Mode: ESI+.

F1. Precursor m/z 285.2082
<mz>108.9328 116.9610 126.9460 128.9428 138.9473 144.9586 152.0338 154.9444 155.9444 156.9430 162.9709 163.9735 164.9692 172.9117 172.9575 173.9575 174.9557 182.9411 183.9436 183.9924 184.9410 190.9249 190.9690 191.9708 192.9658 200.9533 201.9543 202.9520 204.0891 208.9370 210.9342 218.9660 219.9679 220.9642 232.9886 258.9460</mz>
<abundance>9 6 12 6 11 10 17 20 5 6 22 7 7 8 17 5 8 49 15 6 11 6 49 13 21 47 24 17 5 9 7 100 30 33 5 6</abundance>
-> Reads as inorganic or metal-containing ion. Eluted at 0.2 min.

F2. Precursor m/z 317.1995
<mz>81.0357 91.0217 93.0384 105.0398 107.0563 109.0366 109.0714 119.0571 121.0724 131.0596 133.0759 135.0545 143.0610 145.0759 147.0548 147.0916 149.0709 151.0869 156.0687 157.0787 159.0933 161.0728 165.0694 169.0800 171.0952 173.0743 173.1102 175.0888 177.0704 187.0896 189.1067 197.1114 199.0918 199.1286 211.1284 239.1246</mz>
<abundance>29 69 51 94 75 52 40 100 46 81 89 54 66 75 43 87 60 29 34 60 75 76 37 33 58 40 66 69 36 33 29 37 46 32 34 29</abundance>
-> Small ions: 151.0869 C8H11N2O+, 133.0759 C8H9N2+. Eluted at 0.7 min.

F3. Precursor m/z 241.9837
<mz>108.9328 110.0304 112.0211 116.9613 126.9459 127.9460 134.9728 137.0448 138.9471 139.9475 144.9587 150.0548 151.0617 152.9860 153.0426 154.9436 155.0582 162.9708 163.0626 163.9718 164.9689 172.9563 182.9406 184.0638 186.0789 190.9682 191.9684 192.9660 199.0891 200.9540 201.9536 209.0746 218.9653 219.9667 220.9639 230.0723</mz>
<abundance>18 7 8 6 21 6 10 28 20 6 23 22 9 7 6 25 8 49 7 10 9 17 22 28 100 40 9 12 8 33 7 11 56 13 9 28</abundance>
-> Unknown. Eluted at 0.2 min.

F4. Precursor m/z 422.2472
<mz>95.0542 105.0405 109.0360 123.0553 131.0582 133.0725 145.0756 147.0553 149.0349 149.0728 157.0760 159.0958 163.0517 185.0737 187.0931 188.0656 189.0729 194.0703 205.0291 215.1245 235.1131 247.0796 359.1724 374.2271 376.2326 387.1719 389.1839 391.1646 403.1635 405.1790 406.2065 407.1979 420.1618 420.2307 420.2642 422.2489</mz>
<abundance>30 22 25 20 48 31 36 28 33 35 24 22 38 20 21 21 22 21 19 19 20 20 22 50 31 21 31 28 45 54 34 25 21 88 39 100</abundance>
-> Small ions: 123.0553 C6H7N2O+. Eluted at 0.4 min.

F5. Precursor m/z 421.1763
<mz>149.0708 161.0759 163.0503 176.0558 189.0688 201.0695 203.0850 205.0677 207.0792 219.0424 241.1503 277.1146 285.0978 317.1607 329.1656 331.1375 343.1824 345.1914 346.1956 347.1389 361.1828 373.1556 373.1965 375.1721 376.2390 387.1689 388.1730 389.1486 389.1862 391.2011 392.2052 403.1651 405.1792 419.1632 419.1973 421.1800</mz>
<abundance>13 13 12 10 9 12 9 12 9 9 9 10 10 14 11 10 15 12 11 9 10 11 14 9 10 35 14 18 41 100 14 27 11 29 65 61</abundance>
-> Neutral losses: H2O to 403.1651, CH4O to 389.1486. Eluted at 0.8 min.

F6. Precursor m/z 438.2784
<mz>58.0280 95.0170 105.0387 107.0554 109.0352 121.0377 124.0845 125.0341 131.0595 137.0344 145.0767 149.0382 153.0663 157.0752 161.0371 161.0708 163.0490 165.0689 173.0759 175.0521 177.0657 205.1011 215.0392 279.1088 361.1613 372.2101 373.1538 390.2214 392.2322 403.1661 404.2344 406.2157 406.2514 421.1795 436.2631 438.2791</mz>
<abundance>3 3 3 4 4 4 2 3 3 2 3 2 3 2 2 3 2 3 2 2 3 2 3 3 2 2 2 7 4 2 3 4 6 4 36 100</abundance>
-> Neutral losses: CH4O to 406.2514. Small ions: 153.0663 C7H9N2O2+, 125.0341 C5H5N2O2+. Eluted at 0.3 min.

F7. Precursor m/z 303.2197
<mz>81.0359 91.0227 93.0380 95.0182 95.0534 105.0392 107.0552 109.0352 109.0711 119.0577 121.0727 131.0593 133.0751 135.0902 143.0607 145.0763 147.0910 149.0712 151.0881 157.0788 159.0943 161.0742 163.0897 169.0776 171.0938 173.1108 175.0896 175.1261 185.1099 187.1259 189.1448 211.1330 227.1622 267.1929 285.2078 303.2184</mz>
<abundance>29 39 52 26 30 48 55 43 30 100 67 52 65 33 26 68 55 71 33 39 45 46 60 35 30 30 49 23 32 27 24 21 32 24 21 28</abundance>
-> Neutral losses: H2O to 285.2078. Small ions: 143.0607 C9H7N2+. Eluted at 0.1 min.

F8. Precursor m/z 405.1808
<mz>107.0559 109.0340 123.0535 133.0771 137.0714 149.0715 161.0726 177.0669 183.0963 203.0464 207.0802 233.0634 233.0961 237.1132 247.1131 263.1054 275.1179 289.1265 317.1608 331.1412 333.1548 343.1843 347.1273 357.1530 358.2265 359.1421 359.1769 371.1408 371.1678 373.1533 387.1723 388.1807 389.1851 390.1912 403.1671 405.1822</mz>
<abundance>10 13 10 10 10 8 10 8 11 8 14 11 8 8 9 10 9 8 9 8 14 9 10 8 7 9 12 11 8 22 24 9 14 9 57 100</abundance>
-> Tentative composition C24H25N2O4+. This scan alone may not settle the call. Eluted at 0.8 min.

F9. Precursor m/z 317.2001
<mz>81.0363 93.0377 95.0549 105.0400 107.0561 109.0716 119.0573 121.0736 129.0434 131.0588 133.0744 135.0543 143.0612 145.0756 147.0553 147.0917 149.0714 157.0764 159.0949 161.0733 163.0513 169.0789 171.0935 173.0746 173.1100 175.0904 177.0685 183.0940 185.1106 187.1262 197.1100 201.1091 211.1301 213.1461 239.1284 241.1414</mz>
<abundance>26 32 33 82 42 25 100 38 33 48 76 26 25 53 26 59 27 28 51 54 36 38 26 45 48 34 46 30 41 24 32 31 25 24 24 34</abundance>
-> Unknown. Eluted at 0.0 min.

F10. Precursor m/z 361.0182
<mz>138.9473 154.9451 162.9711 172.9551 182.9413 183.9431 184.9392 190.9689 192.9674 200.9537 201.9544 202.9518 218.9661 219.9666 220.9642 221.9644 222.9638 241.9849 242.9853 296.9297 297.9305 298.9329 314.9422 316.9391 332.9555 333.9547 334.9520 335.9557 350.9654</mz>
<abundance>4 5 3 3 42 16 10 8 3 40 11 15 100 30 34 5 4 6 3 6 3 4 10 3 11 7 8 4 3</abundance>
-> Reads as inorganic or metal-containing ion. Eluted at 0.2 min.

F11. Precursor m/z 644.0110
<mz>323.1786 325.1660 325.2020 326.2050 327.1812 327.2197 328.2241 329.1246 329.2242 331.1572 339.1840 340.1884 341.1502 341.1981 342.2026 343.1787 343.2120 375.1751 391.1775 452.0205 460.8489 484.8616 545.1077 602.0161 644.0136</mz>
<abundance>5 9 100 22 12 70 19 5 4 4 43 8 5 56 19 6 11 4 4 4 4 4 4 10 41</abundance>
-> Reads as inorganic or metal-containing ion. This scan alone may not settle the call. Eluted at 0.1 min.

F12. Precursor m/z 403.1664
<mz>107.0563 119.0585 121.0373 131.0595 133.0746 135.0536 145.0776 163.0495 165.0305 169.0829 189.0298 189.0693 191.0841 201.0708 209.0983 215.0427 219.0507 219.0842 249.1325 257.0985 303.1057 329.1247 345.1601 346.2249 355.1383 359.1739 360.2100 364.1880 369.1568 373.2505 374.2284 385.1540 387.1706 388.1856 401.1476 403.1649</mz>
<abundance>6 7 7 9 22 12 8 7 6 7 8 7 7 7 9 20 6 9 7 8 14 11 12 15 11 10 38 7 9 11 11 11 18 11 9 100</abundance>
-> Tentative composition C24H23N2O4+. This ion alone may not settle the call. Eluted at 0.6 min.

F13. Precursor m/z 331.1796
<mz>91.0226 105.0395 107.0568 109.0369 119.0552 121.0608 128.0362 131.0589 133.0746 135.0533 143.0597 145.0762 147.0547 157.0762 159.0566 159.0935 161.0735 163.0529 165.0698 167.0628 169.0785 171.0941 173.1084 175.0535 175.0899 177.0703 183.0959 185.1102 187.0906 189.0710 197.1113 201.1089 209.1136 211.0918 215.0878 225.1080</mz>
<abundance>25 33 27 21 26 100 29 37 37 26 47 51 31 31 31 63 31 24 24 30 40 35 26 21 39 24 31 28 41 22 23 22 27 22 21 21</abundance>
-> Unassigned. Eluted at 0.8 min.

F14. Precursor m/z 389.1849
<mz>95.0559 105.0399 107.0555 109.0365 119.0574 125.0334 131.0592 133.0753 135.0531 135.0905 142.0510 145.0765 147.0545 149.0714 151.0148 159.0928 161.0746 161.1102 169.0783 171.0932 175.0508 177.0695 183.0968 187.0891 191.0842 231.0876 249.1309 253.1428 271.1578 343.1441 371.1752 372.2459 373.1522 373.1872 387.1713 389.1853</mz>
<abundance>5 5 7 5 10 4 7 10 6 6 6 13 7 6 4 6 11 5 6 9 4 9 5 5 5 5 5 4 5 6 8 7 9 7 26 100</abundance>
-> Not annotated. Eluted at 0.5 min.

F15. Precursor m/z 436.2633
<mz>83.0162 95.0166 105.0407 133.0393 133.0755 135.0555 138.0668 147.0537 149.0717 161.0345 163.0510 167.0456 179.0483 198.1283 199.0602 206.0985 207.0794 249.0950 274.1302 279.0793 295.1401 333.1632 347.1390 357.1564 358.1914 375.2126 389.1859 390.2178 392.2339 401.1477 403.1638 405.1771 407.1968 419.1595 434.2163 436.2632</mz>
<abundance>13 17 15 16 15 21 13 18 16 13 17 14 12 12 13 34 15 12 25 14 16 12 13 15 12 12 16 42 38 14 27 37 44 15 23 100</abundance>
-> Small ions: 133.0755 C8H9N2+. Eluted at 0.4 min.

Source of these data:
Organism or sample type: Sarcophyton glaucum
Acquired on: maXis
Sample: extract: dichloromethane-methanol (1:1); latitude and longitude as deposited: 7.54 N, 134.47 E; material: soft coral tissue, dried; genotype: clade D; method: C18 reverse phase, ESI positive, maXis
Title: Sarcophyton coral samples from Palau
